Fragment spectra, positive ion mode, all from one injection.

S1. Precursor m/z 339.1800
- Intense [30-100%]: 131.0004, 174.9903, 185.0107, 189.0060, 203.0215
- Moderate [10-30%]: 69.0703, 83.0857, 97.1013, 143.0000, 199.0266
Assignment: Fragments with one fitting formula: 97.1013 C7H13+, 83.0857 C6H11+, 69.0703 C5H9+. tR 494 s.

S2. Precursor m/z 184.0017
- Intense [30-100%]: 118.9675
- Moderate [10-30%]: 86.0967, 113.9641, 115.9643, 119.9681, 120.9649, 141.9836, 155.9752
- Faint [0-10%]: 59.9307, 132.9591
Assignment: Likely inorganic or metal-containing ion. tR 504 s.

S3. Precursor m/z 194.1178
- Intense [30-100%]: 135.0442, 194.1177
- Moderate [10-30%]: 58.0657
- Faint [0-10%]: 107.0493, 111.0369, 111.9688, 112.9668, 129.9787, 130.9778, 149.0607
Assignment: [M]+ of C11H16NO2; best candidate, uncertain: (4-carboxyphenyl)methyl-trimethylazanium, C[N+](C)(C)Cc1ccc(C(=O)O)cc1. tR 507 s.
Peak assignments: m/z 194.1177 C11H16NO2+ precursor; m/z 135.0442 C8H7O2+ (C3H9N lost); m/z 58.0657 C3H8N+ (C8H8O2 lost)
Ranked candidates for C11H16NO2 [M]+: (4-carboxyphenyl)methyl-trimethylazanium, C[N+](C)(C)Cc1ccc(C(=O)O)cc1: 58%; (3-carboxyphenyl)methyl-trimethylazanium, C[N+](C)(C)Cc1cccc(C(=O)O)c1: 6%; none of these: 36%

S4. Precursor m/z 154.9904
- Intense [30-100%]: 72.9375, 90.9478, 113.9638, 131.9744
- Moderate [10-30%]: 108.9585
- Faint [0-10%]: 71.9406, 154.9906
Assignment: Likely inorganic or metal-containing ion. tR 508 s.

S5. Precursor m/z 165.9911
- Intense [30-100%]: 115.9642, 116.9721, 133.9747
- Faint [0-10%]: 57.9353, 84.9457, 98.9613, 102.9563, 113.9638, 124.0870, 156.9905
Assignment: Likely inorganic or metal-containing ion. tR 516 s.

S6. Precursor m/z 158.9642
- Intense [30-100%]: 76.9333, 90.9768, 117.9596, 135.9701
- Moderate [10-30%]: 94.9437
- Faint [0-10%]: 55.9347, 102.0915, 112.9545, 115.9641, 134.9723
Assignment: Likely inorganic or metal-containing ion. tR 523 s.

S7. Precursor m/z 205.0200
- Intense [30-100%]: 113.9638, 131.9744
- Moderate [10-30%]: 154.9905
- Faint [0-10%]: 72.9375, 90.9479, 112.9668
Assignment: Likely inorganic or metal-containing ion. tR 525 s.

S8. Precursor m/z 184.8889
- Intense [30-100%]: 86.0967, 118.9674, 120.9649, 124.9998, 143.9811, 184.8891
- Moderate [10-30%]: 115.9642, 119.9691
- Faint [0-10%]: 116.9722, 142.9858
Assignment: Likely inorganic or metal-containing ion. A better scan would help confirm this. tR 530 s.

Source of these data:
Sample origin: Mus musculus
MS platform: Q Exactive
Study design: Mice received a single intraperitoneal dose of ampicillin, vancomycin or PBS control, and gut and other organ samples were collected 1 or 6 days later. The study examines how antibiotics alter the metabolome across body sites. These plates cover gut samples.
Preparation in this study: Tissue extracted with methanol-water (1:1), sulfadimethoxine internal standard; reverse phase C18 LC-MS/MS on Q Exactive, positive electrospray.
Extract: methanol-water (1:1)
Method: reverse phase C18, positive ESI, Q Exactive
Dataset: ABX 3D Mouse Plates 1-16
MassIVE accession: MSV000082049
